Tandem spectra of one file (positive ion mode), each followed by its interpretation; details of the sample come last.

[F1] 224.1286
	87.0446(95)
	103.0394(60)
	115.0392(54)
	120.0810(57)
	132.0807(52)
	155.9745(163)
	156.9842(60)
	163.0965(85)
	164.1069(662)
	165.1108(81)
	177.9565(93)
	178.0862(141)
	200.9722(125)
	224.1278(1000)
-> Ion formula probably C12H18NO3+. Estimated probability 0.75. tR 39 s.
Assigned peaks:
m/z 224.1278 C12H18NO3+ (precursor)
m/z 178.0862 C10H12NO2+ (loss of C2H6O)
m/z 164.1069 C10H14NO+ (loss of C2H4O2)
m/z 132.0807 C9H10N+ (loss of C3H8O3)
m/z 120.0810 C8H10N+ (loss of C4H8O3)
m/z 115.0392 C5H7O3+ (loss of C7H11N)
m/z 103.0394 C4H7O3+ (loss of C8H11N)
m/z 87.0446 C4H7O2+ (loss of C8H11NO)

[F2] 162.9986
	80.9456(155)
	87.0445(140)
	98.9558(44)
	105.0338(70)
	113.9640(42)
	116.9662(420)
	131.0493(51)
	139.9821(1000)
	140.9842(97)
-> Likely inorganic or metal-containing ion. Estimated probability 0.80. tR 39 s.

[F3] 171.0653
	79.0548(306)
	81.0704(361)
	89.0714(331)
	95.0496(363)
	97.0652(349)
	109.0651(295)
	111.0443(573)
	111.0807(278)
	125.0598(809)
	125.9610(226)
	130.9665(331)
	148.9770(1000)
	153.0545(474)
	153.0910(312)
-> Ion C8H11O4+, likely [M+H]+ of C8H10O4; structure open. Estimated probability 0.78. tR 40 s.
Assigned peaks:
m/z 153.0545 C8H9O3+ (loss of H2O)
m/z 125.0598 C7H9O2+ (loss of CH2O2)
m/z 111.0443 C6H7O2+ (loss of C2H4O2)
m/z 109.0651 C7H9O+ (loss of CH2O3)
m/z 97.0652 C6H9O+ (loss of C2H2O3)
m/z 95.0496 C6H7O+ (loss of C2H4O3)
m/z 81.0704 C6H9+ (loss of C2H2O4)
m/z 79.0548 C6H7+ (loss of C2H4O4)

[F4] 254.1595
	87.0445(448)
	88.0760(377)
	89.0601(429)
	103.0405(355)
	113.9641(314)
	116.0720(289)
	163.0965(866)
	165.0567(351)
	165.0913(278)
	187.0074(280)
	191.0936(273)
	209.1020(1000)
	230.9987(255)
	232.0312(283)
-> The ion is C10H24NO6+. This scan alone may not settle the call. tR 40 s.

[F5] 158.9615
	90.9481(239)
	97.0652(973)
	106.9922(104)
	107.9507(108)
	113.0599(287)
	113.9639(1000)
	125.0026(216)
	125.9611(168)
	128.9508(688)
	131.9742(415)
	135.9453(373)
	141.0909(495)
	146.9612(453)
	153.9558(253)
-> Probably not a sample metabolite as such: iron adduct ion, FeC3H5NO3+. Estimated probability 0.97. tR 42 s.

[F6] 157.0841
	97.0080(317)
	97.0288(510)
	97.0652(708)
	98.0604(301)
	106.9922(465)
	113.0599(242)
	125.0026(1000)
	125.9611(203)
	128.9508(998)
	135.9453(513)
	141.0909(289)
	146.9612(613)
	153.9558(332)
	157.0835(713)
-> Ion formula probably C6H14NaO3+. This spectrum alone may not be enough to confirm it. Some main peaks are unassigned, so the spectrum may be mixed. tR 42 s.

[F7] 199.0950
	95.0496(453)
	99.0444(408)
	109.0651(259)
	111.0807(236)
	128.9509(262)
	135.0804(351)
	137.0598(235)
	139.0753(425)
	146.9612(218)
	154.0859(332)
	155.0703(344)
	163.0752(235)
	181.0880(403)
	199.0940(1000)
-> Neutral losses: 2 H2O to 163.0752, C2H4O2 to 139.0753, CH2O2 + H2O to 135.0804. Low-mass fragments fit 111.0807 C7H11O+, 109.0651 C7H9O+, 99.0444 C5H7O2+, 95.0496 C6H7O+. tR 44 s.

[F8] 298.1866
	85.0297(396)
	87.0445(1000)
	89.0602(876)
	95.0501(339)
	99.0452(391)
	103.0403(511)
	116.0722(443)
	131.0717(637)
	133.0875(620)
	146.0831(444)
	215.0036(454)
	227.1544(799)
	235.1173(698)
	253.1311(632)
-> The ion is C12H28NO7+. This scan alone may not settle the call. tR 44 s.

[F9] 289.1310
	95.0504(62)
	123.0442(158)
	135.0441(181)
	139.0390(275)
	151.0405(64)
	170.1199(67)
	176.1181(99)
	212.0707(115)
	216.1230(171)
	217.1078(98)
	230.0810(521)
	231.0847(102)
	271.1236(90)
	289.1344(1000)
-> Low-mass fragments fit 123.0442 C7H7O2+. Candidate ion formulas, none certain: C12H22N2O4P+ (55% of fragment height). Top candidate: [M+H]+ of C12H21N2O4P. tR 45 s.

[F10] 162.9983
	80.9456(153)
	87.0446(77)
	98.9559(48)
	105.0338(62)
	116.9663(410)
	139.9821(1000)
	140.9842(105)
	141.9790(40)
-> Likely inorganic or metal-containing ion. Estimated probability 0.80. tR 45 s.

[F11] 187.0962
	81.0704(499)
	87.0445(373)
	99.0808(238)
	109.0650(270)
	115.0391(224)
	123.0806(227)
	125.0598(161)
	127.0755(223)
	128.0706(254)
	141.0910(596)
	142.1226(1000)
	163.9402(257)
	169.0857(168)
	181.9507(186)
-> Neutral losses: H2O to 169.0857, CH2O2 to 141.0910, C2H4O2 to 127.0755, CH2O2 + H2O to 123.0806. Low-mass fragments fit 127.0755 C7H11O2+, 125.0598 C7H9O2+, 123.0806 C8H11O+, 115.0391 C5H7O3+, 109.0650 C7H9O+, 99.0808 C6H11O+, 87.0445 C4H7O2+, 81.0704 C6H9+. tR 45 s.

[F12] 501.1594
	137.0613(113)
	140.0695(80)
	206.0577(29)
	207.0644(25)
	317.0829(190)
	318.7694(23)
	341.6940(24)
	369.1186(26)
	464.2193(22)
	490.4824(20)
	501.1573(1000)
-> Ion formula probably C20H30NaO13+. This scan alone may not settle the call. tR 45 s.

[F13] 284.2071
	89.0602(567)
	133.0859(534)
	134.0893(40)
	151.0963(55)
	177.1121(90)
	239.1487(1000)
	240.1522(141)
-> [M+NH4]+ of C12H26O6; best candidate, uncertain: 3,6,9,12,15-Pentaoxaheptadecan-1-ol, CCOCCOCCOCCOCCOCCO. Likely class: Organooxygen compounds. Estimated probability 0.55. tR 46 s.
Chance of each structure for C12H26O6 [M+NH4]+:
55% 3,6,9,12,15-Pentaoxaheptadecan-1-ol, CCOCCOCCOCCOCCOCCO
45% other
Assigned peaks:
m/z 239.1487 C10H23O6+ (loss of C2H7N)
m/z 151.0963 C6H15O4+ (loss of C6H15NO2)
m/z 89.0602 C4H9O2+ (loss of C8H21NO4)

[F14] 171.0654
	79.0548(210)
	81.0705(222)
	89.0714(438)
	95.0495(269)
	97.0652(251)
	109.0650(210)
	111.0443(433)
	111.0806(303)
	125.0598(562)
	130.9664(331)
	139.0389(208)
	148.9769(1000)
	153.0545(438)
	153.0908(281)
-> Ion C8H11O4+, likely [M+H]+ of C8H10O4; structure open. Estimated probability 0.82. tR 46 s.
Assigned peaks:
m/z 153.0545 C8H9O3+ (loss of H2O)
m/z 139.0389 C7H7O3+ (loss of CH4O)
m/z 125.0598 C7H9O2+ (loss of CH2O2)
m/z 111.0443 C6H7O2+ (loss of C2H4O2)
m/z 109.0650 C7H9O+ (loss of CH2O3)
m/z 97.0652 C6H9O+ (loss of C2H2O3)
m/z 95.0495 C6H7O+ (loss of C2H4O3)
m/z 81.0705 C6H9+ (loss of C2H2O4)
m/z 79.0548 C6H7+ (loss of C2H4O4)

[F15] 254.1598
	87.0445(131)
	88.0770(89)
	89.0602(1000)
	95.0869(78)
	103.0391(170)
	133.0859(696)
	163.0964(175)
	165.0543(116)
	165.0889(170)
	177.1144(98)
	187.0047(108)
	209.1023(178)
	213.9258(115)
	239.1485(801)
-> Ion C10H24NO6+, likely [M+NH4]+ of C10H20O6; structure open. Estimated probability 0.81. tR 46 s.
Assigned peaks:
m/z 209.1023 C8H17O6+ (loss of C2H7N)
m/z 163.0964 C7H15O4+ (loss of C3H9NO2)
m/z 103.0391 C4H7O3+ (loss of C6H17NO3)
m/z 89.0602 C4H9O2+ (loss of C6H15NO4)
m/z 87.0445 C4H7O2+ (loss of C6H17NO4)

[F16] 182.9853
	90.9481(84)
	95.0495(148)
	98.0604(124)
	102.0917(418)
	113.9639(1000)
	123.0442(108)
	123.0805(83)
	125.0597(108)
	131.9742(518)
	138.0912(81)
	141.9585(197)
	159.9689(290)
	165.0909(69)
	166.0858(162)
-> Probably not a sample metabolite as such: iron adduct ion, FeC5H7N2O2+. Estimated probability 0.70. tR 46 s.

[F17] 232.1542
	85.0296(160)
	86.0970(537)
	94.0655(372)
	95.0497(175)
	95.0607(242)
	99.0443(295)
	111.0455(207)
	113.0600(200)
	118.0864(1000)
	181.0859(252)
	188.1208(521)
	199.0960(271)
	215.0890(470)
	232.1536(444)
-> The ion is C11H22NO4+. tR 47 s.

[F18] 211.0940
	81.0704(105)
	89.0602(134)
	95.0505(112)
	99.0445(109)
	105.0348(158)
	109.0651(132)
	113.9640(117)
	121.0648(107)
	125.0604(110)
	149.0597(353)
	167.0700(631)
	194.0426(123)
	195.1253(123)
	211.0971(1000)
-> Low-mass fragments fit 99.0445 C5H7O2+, 89.0602 C4H9O2+, 81.0704 C6H9+. Commonly read as 89.0602 (polyethylene glycol unit), though other structures fit. tR 47 s.

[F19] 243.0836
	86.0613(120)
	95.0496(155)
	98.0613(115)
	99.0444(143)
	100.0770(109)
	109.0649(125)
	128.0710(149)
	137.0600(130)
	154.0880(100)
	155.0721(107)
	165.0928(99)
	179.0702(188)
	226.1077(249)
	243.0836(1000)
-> Low-mass fragments fit 99.0444 C5H7O2+. tR 47 s.

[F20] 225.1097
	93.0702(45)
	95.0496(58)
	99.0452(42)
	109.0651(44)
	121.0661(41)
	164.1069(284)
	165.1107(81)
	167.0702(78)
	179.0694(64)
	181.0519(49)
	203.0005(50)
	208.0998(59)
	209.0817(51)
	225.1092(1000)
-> Neutral losses: C2H6O to 179.0694. tR 47 s.

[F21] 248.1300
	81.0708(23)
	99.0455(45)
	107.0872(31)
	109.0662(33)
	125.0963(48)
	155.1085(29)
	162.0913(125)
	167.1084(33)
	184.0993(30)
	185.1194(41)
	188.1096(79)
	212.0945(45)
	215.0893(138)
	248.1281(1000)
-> Neutral losses: C2H4O2 to 188.1096. Low-mass fragments fit 81.0708 C6H9+. tR 48 s.

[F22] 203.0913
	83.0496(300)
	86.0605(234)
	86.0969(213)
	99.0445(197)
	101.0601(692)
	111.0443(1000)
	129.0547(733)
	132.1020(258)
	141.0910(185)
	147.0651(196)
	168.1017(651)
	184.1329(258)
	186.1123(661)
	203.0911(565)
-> Low-mass fragments fit 111.0443 C6H7O2+, 101.0601 C5H9O2+, 99.0445 C5H7O2+, 86.0605 C4H8NO+, 83.0496 C5H7O+. tR 48 s.

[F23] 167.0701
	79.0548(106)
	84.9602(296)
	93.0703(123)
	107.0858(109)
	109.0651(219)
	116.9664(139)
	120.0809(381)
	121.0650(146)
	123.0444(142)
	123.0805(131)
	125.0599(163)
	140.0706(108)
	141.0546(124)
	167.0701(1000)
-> Neutral losses: C2H2O to 125.0599, CO2 to 123.0805, CH2O2 to 121.0650, C2H2O3 to 93.0703. Low-mass fragments fit 125.0599 C7H9O2+, 123.0444 C7H7O2+, 121.0650 C8H9O+, 109.0651 C7H9O+, 107.0858 C8H11+, 93.0703 C7H9+, 79.0548 C6H7+. tR 48 s.

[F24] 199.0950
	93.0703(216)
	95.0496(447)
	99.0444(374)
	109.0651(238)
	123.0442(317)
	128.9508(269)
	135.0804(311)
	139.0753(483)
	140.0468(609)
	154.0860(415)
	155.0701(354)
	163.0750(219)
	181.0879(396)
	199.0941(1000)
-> Neutral losses: 2 H2O to 163.0750, C2H4O2 to 139.0753, CH2O2 + H2O to 135.0804. Low-mass fragments fit 123.0442 C7H7O2+, 109.0651 C7H9O+, 99.0444 C5H7O2+, 95.0496 C6H7O+, 93.0703 C7H9+. tR 50 s.

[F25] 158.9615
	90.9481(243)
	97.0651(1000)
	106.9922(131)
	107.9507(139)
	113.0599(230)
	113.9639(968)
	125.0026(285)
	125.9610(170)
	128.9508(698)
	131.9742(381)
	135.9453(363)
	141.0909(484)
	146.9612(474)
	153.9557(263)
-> Probably not a sample metabolite as such: iron adduct ion, FeC3H5NO3+. Estimated probability 0.97. tR 50 s.

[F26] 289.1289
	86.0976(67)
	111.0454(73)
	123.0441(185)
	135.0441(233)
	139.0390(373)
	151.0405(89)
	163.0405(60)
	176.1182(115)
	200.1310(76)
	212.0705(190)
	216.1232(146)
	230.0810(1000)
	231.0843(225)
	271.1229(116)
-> Candidate ion formulas, none certain: C14H17N4O3+ (53% of fragment height). tR 50 s.

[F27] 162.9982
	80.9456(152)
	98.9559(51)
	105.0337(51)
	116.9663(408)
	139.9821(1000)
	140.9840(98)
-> Likely inorganic or metal-containing ion. Estimated probability 0.80. tR 51 s.

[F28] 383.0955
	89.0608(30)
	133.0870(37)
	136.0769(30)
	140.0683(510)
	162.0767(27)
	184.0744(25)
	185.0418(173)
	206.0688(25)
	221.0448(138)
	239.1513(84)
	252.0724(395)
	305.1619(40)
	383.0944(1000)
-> The ion is C15H20NaO10+. tR 52 s.

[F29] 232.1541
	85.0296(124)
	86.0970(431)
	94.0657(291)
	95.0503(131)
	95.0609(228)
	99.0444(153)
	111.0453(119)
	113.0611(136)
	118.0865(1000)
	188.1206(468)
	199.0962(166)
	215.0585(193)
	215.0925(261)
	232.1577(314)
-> The ion is C11H22NO4+. tR 52 s.

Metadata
Listed for the study as a whole: Homo sapiens, environmental samples
Acquired on: Orbitrap (Q-Exactive)
Preparation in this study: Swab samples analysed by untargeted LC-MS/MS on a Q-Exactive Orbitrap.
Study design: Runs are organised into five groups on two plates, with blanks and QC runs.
Run details: material: swab
